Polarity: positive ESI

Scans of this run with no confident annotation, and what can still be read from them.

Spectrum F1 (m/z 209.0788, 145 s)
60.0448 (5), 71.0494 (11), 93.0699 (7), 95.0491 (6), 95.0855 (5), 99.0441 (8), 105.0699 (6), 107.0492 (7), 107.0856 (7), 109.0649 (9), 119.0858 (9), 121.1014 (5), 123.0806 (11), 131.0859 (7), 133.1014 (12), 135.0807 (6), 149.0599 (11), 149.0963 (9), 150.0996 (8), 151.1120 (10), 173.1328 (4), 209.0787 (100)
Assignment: Small ions: 123.0806 C8H11O+, 109.0649 C7H9O+, 107.0856 C8H11+, 99.0441 C5H7O2+, 95.0855 C7H11+, 95.0491 C6H7O+, 93.0699 C7H9+, 71.0494 C4H7O+, 60.0448 C2H6NO+.

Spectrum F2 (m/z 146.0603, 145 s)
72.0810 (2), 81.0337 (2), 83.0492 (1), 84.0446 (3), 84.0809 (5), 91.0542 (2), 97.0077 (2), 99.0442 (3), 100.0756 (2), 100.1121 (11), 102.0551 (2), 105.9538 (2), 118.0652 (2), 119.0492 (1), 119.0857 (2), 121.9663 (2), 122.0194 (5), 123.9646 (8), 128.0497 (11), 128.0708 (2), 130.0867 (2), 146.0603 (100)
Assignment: Ion formula probably C9H8NO+.

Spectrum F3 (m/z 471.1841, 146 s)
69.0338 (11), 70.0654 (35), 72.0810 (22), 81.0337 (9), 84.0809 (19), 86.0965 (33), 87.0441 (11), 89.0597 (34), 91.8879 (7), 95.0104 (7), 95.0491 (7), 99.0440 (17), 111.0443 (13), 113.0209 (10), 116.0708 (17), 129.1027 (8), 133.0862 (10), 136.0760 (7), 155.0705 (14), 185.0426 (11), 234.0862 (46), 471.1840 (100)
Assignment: Small ions: 155.0705 C8H11O3+, 136.0760 C8H10NO+, 133.0862 C6H13O3+, 129.1027 C6H13N2O+, 116.0708 C5H10NO2+, 111.0443 C6H7O2+, 99.0440 C5H7O2+, 95.0491 C6H7O+, 89.0597 C4H9O2+, 87.0441 C4H7O2+, 86.0965 C5H12N+, 84.0809 C5H10N+, 81.0337 C5H5O+, 72.0810 C4H10N+, 70.0654 C4H8N+, 69.0338 C4H5O+. Often a marker: 136.0760 (tyrosine immonium), 133.0862 (polyethylene glycol unit), 89.0597 (polyethylene glycol unit); isomers are possible.

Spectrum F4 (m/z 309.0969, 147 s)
81.0337 (4, C5H5O+), 101.0598 (4, C5H9O2+), 111.0442 (6, C6H7O2+), 129.0549 (19, C6H9O3+), 139.0393 (100, C7H7O3+), 140.0426 (8), 151.0391 (6, C8H7O3+), 163.0390 (10, C9H7O3+), 173.0524 (6), 181.0497 (95, C9H9O4+), 182.0532 (9), 209.1287 (6)
Assignment: Ion formula probably C15H17O7+.

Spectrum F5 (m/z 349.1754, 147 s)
55.0547 (5, C4H7+), 70.0654 (12, C4H8N+), 81.0337 (7, C5H5O+), 84.0808 (8, C5H10N+), 86.0965 (12, C5H12N+), 101.0598 (5, C5H9O2+), 110.0601 (5, C6H8NO+), 116.0708 (12, C5H10NO2+), 120.0809 (6, C8H10N+), 139.0392 (5, C7H7O3+), 149.0709 (6, C8H9N2O+), 151.0754 (4, C9H11O2+), 166.0864 (4, C9H12NO2+), 168.0656 (5, C8H10NO3+), 170.0813 (34, C8H12NO3+), 181.0498 (5, C9H9O4+), 182.0815 (35, C9H12NO3+), 185.0713 (8, C11H9N2O+), 249.1233 (25, C13H17N2O3+), 290.1500 (22), 332.1122 (4), 349.1757 (100, C18H25N2O5+ precursor)
Assignment: Ion formula probably C18H25N2O5+. A better scan would help confirm this.

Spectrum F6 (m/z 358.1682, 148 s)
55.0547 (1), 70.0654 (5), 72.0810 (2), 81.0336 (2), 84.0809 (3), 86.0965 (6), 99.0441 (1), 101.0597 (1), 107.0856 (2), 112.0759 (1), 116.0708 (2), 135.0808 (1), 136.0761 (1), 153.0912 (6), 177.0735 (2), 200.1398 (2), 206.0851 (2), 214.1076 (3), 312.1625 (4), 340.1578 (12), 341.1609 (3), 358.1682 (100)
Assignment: Mass differences fit H2O to 340.1578, CH2O2 to 312.1625. Ranked ion formulas (unconfirmed): C17H28NO5S+, score 0.88. Assuming C17H28NO5S+: assigned ions: 340.1578 C17H26NO4S+, 312.1625 C16H26NO3S+, 214.1076 C10H16NO4+, 206.0851 C8H16NO3S+, 177.0735 C11H13S+, 153.0912 C9H13O2+, 136.0761 C8H10NO+, 135.0808 C9H11O+, 116.0708 C5H10NO2+, 112.0759 C6H10NO+, 107.0856 C8H11+, 101.0597 C5H9O2+, 99.0441 C5H7O2+, 86.0965 C5H12N+, 84.0809 C5H10N+, 81.0336 C5H5O+, 72.0810 C4H10N+, 70.0654 C4H8N+, 55.0547 C4H7+.

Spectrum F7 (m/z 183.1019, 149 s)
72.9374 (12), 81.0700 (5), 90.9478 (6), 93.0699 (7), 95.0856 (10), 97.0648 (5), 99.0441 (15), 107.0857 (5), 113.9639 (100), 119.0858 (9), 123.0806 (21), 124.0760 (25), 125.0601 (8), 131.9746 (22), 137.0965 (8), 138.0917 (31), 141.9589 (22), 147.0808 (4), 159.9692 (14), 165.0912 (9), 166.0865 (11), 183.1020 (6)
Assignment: Likely formula C10H14O3 ([M+H]+, ion C10H15O3+). Some main peaks are unassigned, so the spectrum may be mixed.

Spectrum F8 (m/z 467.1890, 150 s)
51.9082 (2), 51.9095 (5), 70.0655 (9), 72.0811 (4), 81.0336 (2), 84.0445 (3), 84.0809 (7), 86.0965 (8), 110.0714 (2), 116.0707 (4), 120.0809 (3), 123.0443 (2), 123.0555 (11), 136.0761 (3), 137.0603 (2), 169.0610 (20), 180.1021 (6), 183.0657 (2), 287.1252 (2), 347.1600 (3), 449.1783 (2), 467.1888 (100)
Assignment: Mass differences fit H2O to 449.1783, C6H12O6 to 287.1252. Ranked ion formulas (unconfirmed): C19H27N6O8+, score 0.56. Top candidate: [M+H]+ of C19H26N6O8. Assuming C19H27N6O8+: fragments: 449.1783 C19H25N6O7+, 287.1252 C13H15N6O2+, 183.0657 C9H11O4+, 180.1021 C10H14NO2+, 169.0610 C7H9N2O3+, 137.0603 C8H9O2+, 136.0761 C8H10NO+, 123.0555 C6H7N2O+, 123.0443 C7H7O2+, 120.0809 C8H10N+, 116.0707 C5H10NO2+, 110.0714 C5H8N3+, 86.0965 C5H12N+, 84.0809 C5H10N+, 84.0445 C4H6NO+, 81.0336 C5H5O+, 72.0811 C4H10N+, 70.0655 C4H8N+.
